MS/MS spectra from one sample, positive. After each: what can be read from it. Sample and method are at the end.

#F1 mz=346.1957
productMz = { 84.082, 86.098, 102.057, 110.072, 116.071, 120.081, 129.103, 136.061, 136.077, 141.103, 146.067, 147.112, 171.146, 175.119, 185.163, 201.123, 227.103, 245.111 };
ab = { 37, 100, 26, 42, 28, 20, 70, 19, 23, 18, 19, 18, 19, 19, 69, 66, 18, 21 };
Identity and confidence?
Ion formula probably C15H28N3O6+. Retention time: 1.5 min.

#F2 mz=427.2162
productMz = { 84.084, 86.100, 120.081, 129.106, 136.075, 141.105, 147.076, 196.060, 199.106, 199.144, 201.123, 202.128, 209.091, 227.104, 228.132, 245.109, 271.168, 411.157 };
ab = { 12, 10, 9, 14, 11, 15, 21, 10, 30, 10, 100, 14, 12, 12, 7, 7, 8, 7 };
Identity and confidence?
Ion formula probably C19H31N4O7+. Retention time: 2.4 min.
Peak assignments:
120.081 C8H10N+
136.075 C8H10NO+
147.076 C5H11N2O3+
196.060 C9H10NO4+
199.144 C10H19N2O2+
201.123 C9H17N2O3+
227.104 C10H15N2O4+
245.109 C5H17N4O7+

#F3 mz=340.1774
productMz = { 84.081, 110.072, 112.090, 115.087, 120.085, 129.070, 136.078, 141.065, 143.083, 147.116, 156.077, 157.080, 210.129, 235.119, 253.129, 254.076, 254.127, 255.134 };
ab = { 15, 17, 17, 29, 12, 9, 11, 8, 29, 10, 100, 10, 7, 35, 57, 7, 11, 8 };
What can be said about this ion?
Low-mass fragments fit 129.070 C10H9+, 115.087 C5H11N2O+, 84.081 C5H10N+. Retention time: 2.4 min.

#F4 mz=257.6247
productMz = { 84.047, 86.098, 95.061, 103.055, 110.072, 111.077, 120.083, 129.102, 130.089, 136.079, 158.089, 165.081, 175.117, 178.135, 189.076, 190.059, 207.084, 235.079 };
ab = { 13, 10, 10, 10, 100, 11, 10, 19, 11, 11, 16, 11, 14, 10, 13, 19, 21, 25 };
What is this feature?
Unknown. Retention time: 2.5 min.

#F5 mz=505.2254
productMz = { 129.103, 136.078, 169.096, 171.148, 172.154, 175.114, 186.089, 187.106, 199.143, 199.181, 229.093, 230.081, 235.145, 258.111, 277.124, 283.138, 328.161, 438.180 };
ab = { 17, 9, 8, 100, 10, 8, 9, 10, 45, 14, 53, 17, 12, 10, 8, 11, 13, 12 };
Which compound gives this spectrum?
Low-mass fragments fit 129.103 C6H13N2O+. Retention time: 2.6 min.

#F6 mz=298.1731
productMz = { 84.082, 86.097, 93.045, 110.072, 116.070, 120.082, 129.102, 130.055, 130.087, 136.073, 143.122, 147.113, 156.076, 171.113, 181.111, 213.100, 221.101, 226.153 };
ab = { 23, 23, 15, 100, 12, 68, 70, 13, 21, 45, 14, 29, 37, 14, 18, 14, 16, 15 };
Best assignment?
Low-mass fragments fit 147.113 C6H15N2O2+, 130.087 C6H12NO2+, 116.070 C5H10NO2+, 86.097 C5H12N+. Retention time: 2.7 min.

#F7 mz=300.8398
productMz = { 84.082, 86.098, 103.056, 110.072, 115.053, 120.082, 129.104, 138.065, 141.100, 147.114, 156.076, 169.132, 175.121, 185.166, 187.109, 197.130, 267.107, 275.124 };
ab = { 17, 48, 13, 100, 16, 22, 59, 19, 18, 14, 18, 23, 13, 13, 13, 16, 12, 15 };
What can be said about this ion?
Not annotated. Retention time: 2.7 min.

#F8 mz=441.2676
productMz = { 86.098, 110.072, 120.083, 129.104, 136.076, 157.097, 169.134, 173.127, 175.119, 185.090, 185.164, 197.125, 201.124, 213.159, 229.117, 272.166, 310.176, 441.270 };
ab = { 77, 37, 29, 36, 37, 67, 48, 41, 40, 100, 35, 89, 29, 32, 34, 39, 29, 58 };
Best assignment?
Low-mass fragments fit 157.097 C7H13N2O2+, 136.076 C8H10NO+. Retention time: 2.7 min.

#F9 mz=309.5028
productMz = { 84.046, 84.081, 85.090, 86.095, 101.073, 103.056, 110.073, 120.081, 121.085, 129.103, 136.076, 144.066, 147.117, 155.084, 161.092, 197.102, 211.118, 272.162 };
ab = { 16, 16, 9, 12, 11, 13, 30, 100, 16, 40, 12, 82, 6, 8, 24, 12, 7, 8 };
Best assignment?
Low-mass fragments fit 84.081 C5H10N+. Retention time: 2.8 min.

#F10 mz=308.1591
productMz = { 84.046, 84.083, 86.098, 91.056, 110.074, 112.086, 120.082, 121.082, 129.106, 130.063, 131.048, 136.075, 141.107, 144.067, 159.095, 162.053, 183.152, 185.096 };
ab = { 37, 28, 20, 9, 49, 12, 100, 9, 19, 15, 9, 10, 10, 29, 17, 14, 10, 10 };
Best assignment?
Ion formula probably C15H22N3O4+. Retention time: 2.8 min.

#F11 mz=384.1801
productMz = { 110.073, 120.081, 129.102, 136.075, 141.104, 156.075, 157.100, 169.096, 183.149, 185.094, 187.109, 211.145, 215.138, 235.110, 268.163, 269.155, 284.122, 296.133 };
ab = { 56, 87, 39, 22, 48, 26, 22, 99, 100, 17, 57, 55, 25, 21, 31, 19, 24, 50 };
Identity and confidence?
Low-mass fragments fit 120.081 C8H10N+. Retention time: 2.9 min.

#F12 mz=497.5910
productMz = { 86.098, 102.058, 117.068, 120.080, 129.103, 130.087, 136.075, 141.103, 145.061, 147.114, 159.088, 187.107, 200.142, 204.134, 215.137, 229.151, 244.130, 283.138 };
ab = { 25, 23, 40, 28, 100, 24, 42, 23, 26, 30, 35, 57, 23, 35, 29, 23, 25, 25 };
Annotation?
Low-mass fragments fit 141.103 C7H13N2O+, 130.087 C6H12NO2+, 129.103 C6H13N2O+. Retention time: 2.9 min.

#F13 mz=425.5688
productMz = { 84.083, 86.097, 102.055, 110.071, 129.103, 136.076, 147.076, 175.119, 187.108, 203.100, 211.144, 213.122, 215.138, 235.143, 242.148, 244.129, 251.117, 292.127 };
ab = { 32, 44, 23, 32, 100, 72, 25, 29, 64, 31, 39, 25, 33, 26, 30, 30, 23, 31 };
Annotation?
Low-mass fragments fit 147.076 C5H11N2O3+, 129.103 C6H13N2O+, 110.071 C5H8N3+, 102.055 C4H8NO2+, 86.097 C5H12N+. Retention time: 2.9 min.

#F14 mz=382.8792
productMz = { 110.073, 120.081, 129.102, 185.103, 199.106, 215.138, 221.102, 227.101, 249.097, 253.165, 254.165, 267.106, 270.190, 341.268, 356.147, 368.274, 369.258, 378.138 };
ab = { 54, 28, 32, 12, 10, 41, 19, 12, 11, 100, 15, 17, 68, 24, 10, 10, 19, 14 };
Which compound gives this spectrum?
Low-mass fragments fit 129.102 C6H13N2O+, 120.081 C8H10N+. Retention time: 3.0 min.

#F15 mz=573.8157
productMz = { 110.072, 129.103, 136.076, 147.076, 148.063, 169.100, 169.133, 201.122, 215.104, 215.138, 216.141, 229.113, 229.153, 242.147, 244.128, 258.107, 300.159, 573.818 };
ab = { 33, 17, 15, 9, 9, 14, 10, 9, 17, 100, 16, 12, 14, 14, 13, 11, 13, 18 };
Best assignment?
Low-mass fragments fit 169.100 C13H13+, 147.076 C5H11N2O3+, 136.076 C8H10NO+, 129.103 C6H13N2O+. Retention time: 3.0 min.

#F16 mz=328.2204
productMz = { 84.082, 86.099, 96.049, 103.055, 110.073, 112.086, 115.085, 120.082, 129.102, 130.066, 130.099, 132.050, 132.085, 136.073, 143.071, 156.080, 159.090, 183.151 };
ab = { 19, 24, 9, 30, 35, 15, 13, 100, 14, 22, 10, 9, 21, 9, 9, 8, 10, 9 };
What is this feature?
Ion formula probably C16H30N3O4+. This scan alone may not settle the call. Retention time: 3.0 min.

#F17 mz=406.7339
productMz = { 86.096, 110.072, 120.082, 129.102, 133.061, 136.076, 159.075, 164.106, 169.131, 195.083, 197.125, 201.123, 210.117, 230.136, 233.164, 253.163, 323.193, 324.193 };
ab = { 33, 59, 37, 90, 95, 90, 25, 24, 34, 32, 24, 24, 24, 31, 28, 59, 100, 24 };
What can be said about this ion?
Low-mass fragments fit 136.076 C8H10NO+, 86.096 C5H12N+. Retention time: 3.0 min.

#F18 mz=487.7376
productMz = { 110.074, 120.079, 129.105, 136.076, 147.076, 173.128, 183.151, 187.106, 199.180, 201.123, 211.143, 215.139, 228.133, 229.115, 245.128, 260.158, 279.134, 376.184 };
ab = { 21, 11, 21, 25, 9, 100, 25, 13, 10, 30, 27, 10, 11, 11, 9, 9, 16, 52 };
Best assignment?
Low-mass fragments fit 147.076 C5H11N2O3+, 136.076 C8H10NO+. Retention time: 3.2 min.

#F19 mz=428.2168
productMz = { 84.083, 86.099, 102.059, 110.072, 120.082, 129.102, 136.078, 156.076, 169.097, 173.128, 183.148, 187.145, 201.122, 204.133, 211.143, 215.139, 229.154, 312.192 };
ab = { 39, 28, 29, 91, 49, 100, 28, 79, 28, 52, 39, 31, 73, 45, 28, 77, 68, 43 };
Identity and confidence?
Ion formula probably C23H30N3O5+. Retention time: 3.2 min.
Peak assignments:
129.102 C6H13N2O+
156.076 C6H10N3O2+
169.097 C8H13N2O2+
173.128 C8H17N2O2+
183.148 C10H19N2O+
187.145 C9H19N2O2+
204.133 C8H18N3O3+
211.143 C11H19N2O2+
215.139 C10H19N2O3+
229.154 C11H21N2O3+
312.192 C15H26N3O4+

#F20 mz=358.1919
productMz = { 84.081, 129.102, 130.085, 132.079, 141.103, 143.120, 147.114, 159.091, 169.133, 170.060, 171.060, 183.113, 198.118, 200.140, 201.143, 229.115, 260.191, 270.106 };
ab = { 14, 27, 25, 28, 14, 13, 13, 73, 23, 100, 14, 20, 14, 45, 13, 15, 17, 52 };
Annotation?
Low-mass fragments fit 159.091 C10H11N2+, 141.103 C7H13N2O+, 129.102 C6H13N2O+, 84.081 C5H10N+. Retention time: 3.3 min.

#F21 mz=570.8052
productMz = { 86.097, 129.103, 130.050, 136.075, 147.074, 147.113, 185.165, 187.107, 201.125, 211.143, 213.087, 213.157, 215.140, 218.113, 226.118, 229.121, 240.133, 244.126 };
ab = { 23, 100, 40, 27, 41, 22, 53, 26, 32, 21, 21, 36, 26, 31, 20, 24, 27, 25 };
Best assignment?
Low-mass fragments fit 130.050 C5H8NO3+, 129.103 C6H13N2O+, 86.097 C5H12N+. Retention time: 3.3 min.

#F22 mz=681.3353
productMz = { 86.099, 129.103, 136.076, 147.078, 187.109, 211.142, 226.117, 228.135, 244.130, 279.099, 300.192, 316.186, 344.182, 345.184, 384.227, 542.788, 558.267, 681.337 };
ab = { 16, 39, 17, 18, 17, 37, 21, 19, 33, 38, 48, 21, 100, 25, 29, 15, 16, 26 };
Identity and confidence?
Low-mass fragments fit 129.103 C6H13N2O+. Retention time: 3.3 min.

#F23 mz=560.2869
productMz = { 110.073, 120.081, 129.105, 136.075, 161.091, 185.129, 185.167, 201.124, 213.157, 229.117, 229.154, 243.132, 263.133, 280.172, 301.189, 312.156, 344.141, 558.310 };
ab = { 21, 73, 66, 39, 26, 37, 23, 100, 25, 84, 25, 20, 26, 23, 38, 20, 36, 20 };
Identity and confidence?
Low-mass fragments fit 120.081 C8H10N+. Retention time: 3.4 min.

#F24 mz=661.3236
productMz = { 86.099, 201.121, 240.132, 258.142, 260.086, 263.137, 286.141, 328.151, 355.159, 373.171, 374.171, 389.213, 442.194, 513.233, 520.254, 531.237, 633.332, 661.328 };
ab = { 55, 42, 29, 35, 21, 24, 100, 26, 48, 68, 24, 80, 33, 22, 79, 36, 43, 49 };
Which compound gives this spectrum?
Mass differences fit CO to 633.332. Retention time: 3.4 min.

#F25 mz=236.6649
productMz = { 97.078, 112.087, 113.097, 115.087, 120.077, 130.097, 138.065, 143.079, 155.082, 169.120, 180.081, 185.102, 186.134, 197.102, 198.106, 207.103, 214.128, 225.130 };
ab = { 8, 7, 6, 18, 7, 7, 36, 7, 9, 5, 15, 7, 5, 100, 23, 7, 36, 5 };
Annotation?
Unassigned. Retention time: 3.4 min.

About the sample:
Species: Mus musculus
Acquired on: maXis 4G
Preparation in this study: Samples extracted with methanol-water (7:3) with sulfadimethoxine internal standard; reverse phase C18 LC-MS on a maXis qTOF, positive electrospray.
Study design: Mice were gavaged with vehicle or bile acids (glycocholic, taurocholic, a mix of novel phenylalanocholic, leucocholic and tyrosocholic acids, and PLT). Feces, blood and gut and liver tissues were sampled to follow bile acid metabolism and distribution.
Sample metadata: treatment: glycocholic acid gavage; extract: methanol-water (7:3); material: stomach
Study: Bile acids gavage experiment
